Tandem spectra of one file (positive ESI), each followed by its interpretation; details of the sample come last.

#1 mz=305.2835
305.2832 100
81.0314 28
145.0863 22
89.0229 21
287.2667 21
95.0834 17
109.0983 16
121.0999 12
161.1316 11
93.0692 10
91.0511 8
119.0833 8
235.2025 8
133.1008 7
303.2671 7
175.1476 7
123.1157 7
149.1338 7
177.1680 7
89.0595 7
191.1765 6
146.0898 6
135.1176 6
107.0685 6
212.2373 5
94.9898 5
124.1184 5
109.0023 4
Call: Ion formula C21H37O+; adduct and structure open. Observed at 7.2 min.

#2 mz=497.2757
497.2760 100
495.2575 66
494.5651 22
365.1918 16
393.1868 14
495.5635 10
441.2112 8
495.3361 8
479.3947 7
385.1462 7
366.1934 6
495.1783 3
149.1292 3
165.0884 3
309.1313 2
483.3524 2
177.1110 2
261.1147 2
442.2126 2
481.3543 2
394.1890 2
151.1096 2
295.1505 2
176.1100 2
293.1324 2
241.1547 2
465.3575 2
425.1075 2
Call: Best ion formula, uncertain: C28H43NaO4P+. This ion alone may not settle the call. Some main peaks are unassigned, so the spectrum may be mixed. Observed at 7.2 min.

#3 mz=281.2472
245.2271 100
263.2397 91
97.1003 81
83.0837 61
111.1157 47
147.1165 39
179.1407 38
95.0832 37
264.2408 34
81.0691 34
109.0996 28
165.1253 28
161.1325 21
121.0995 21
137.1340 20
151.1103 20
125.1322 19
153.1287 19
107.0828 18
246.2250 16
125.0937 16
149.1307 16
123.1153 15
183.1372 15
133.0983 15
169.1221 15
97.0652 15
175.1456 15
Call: Ion formula C18H33O2+; adduct and structure open. This scan alone may not settle the call. Observed at 7.2 min.

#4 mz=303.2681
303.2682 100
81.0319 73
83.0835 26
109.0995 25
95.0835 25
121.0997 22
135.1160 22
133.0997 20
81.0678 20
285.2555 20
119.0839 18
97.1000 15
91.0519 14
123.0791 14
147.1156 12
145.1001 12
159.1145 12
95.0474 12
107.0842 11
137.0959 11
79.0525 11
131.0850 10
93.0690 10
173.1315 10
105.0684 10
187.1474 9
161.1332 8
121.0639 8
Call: Precursor loses H2O to 285.2555. By mass alone: 173.1315 C13H17+, 147.1156 C11H15+, 145.1001 C11H13+, 135.1160 C10H15+, 133.0997 C10H13+, 131.0850 C10H11+, 121.0997 C9H13+, 121.0639 C8H9O+, 119.0839 C9H11+, 107.0842 C8H11+, 105.0684 C8H9+, 97.1000 C7H13+, 93.0690 C7H9+. No confident formula. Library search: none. Observed at 7.3 min.

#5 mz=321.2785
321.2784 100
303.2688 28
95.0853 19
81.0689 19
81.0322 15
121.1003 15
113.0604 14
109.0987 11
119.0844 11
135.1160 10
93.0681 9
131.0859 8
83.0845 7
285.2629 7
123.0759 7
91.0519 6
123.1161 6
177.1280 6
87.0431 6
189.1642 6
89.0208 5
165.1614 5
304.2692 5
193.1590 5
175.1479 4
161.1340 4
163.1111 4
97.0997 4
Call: By mass alone: 163.1111 C11H15O+, 135.1160 C10H15+, 123.1161 C9H15+, 121.1003 C9H13+, 119.0844 C9H11+, 97.0997 C7H13+, 95.0853 C7H11+, 87.0431 C4H7O2+, 83.0845 C6H11+, 81.0689 C6H9+. No confident formula. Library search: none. Observed at 7.3 min.

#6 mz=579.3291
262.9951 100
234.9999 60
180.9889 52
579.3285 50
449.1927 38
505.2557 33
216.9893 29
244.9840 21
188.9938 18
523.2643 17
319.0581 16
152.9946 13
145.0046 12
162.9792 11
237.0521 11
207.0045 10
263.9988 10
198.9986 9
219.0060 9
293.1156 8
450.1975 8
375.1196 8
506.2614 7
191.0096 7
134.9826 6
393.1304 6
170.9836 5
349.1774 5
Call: Best ion formula, uncertain: C28H52O10P+. Observed at 7.3 min.

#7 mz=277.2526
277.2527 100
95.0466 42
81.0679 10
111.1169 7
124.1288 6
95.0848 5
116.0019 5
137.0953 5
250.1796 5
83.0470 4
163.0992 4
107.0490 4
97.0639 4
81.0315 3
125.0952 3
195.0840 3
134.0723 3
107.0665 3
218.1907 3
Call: By mass alone: 137.0953 C9H13O+, 125.0952 C8H13O+, 107.0490 C7H7O+, 95.0848 C7H11+. No confident formula. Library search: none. Observed at 7.3 min.

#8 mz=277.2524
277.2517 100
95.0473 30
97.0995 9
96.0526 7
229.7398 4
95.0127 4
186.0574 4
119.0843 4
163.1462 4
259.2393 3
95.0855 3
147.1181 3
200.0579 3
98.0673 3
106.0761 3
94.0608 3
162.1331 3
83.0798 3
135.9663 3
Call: Best ion formula, uncertain: C19H33O+. Observed at 7.4 min.

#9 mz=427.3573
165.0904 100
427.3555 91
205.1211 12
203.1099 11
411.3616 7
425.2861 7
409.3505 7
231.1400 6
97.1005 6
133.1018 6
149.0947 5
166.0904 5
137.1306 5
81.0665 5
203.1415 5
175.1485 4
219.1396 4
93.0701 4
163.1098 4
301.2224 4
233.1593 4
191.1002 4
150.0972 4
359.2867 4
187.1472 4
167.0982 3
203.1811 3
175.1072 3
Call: Likely formula C29H46O2 ([M+H]+, ion C29H47O2+). This scan alone may not settle the call. Observed at 7.4 min.
Assigned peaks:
m/z 427.3555 C29H47O2+ (precursor)
m/z 205.1211 C13H17O2+
m/z 203.1415 C14H19O+
m/z 165.0904 C10H13O2+
m/z 163.1098 C11H15O+
m/z 149.0947 C10H13O+
m/z 137.1306 C10H17+
m/z 97.1005 C7H13+
m/z 93.0701 C7H9+
Ranked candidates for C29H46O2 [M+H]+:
CC(C)=CCCC(C)=CCCC(C)CCCC1(C)CCc2c(C)c(O)c(C)c(C)c2O1 (0.28)
Cc1c(C)c2c(c(C)c1O)CCC(C)(CCCC(C)CC=CC(C)C=CCC(C)C)O2 (0.08)
C=CC(C(C)CCC=C(C)CCCC(C)C)C1(C)CCc2c(C)c(O)c(C)c(C)c2O1 (0.08)
not listed (0.56)

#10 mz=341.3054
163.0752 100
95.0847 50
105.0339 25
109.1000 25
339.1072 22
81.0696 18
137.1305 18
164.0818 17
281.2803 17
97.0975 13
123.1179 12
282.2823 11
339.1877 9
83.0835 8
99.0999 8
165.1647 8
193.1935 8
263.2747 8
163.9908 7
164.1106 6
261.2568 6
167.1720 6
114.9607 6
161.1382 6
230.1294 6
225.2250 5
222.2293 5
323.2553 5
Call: Ion formula C21H41O3+; adduct and structure open. Observed at 7.5 min.

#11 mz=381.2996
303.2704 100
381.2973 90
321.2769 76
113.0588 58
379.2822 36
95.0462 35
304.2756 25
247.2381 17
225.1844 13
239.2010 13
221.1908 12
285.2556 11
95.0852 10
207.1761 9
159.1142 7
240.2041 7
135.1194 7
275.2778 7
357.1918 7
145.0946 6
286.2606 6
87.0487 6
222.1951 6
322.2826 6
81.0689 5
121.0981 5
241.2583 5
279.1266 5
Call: Best ion formula, uncertain: C23H41O4+. Observed at 7.5 min.

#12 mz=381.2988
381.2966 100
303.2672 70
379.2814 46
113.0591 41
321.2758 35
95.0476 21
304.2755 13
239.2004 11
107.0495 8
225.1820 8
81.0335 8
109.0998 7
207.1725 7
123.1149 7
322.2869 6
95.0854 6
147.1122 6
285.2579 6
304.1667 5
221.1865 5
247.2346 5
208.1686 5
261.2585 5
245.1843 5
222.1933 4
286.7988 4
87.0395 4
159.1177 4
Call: Best ion formula, uncertain: C23H41O4+. Observed at 7.5 min.
Assigned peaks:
m/z 381.2966 C23H41O4+ (precursor)
m/z 321.2758 C21H37O2+ loss of C2H4O2
m/z 303.2672 C21H35O+ loss of C2H6O3
m/z 207.1725 C14H23O+
m/z 113.0591 C6H9O2+
m/z 109.0998 C8H13+
m/z 95.0854 C7H11+
m/z 95.0476 C6H7O+
m/z 81.0335 C5H5O+
Ranked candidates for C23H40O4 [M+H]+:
Persin, CCCCCC=CCC=CCCCCCCCC(=O)CC(O)COC(C)=O (0.11)
not listed (0.89)

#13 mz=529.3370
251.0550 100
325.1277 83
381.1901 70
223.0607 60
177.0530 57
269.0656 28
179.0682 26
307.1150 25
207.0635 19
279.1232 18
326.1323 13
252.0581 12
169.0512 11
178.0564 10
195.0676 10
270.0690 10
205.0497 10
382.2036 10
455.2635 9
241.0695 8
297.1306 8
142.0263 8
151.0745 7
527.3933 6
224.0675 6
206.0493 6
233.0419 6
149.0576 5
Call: Best ion formula, uncertain: C28H49O9+. This scan alone may not settle the call. Observed at 7.5 min.

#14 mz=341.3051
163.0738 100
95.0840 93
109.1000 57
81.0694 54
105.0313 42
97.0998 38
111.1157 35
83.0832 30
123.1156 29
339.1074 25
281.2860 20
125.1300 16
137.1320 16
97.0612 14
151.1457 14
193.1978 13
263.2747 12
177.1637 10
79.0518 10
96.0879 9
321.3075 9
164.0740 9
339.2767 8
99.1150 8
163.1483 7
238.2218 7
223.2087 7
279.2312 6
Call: Ion formula C21H41O3+; adduct and structure open. Observed at 7.5 min.
Assigned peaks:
m/z 279.2312 C18H31O2+ loss of C3H10O
m/z 137.1320 C10H17+
m/z 123.1156 C9H15+
m/z 111.1157 C8H15+
m/z 109.1000 C8H13+
m/z 97.0998 C7H13+
m/z 95.0840 C7H11+
m/z 81.0694 C6H9+

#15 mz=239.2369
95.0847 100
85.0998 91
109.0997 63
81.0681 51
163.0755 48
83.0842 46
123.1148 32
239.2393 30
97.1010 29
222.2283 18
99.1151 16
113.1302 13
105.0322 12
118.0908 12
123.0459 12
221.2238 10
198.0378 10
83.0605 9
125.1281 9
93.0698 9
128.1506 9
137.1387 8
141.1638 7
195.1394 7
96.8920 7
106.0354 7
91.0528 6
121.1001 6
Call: Ion formula C16H31O+; adduct and structure open. This scan alone may not settle the call. Observed at 7.6 min.
Assigned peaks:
m/z 221.2238 C16H29+ loss of H2O
m/z 121.1001 C9H13+
m/z 109.0997 C8H13+
m/z 99.1151 C7H15+
m/z 97.1010 C7H13+
m/z 95.0847 C7H11+
m/z 93.0698 C7H9+
m/z 85.0998 C6H13+
m/z 83.0842 C6H11+
Ranked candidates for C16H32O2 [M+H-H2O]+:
Palmitic acid, CCCCCCCCCCCCCCCC(=O)O (0.32)
2,3-dimethyltetradecanoic acid, CCCCCCCCCCCC(C)C(C)C(=O)O (0.06)
not listed (0.62)

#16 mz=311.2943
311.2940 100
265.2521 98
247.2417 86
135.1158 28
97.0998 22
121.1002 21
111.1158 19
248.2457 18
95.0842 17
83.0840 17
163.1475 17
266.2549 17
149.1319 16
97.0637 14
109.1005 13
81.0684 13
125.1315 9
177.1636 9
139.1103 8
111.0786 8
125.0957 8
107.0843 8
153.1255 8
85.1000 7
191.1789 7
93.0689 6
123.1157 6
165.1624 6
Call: Ion formula C20H39O2+; adduct and structure open. Possibly formed in the source. Observed at 7.6 min.

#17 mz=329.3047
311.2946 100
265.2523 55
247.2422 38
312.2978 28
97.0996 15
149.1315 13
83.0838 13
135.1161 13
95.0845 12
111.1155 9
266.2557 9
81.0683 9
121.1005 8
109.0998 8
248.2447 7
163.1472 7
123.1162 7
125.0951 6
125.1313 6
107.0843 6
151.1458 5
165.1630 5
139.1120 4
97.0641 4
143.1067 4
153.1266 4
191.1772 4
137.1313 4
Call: Ion formula C20H41O3+; adduct and structure open. This ion alone may not settle the call. Observed at 7.6 min.

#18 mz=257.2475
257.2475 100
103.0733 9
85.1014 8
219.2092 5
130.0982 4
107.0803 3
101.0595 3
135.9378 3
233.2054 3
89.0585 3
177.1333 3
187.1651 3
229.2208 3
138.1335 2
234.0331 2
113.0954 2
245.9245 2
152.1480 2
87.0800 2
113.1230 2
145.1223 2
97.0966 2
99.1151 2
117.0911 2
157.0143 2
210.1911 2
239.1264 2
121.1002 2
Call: By mass alone: 113.0954 C7H13O+, 101.0595 C5H9O2+, 89.0585 C4H9O2+, 87.0800 C5H11O+, 85.1014 C6H13+. No confident formula. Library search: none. Observed at 7.6 min.

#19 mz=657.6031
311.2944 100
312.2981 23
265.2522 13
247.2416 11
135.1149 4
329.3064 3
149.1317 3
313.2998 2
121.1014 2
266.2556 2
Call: Best ion formula, uncertain: C40H81O6+. This ion alone may not settle the call. Observed at 7.6 min.

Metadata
Organism: Homo sapiens
MS platform: maXis
Preparation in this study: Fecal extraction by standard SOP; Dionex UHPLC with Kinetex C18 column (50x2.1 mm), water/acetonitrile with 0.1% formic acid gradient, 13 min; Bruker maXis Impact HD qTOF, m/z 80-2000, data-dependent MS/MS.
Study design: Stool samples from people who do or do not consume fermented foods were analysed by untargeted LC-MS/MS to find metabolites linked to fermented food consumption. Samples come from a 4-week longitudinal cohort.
Material: feces
Data set: Danone fermentation study
